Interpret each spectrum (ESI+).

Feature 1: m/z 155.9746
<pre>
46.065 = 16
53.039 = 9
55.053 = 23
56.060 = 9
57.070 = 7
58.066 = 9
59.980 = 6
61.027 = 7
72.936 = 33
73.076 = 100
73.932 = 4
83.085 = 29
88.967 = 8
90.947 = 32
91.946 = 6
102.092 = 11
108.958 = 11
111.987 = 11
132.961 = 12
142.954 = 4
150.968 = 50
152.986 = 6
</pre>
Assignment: Likely iron adduct ion: FeC4H6NO2+. Eluted at 1.6 min.

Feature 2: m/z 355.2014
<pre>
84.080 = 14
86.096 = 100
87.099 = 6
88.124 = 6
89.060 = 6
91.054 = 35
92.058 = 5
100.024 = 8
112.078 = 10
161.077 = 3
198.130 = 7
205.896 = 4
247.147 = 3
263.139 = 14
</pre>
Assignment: Tentative composition C21H27N2O3+. This scan alone may not settle the call. Eluted at 1.6 min.
Peaks:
84.080: C5H10N+
86.096: C5H12N+
91.054: C7H7+
263.139: C14H19N2O3+ loss of C7H8

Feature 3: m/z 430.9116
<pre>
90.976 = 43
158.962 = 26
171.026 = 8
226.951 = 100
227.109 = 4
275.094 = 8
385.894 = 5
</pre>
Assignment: Likely inorganic or metal-containing ion. Eluted at 0.3 min.

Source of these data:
Source: Nepenthes x ventrata
Instrument: Bruker Daltonics maXis series
Treatment: fed Drosophila melanogaster
Method: diluted 1:10 injection, positive mode
Extract: non-polar (MTBE)
Time: 72 h
Material: leaf blade
Project: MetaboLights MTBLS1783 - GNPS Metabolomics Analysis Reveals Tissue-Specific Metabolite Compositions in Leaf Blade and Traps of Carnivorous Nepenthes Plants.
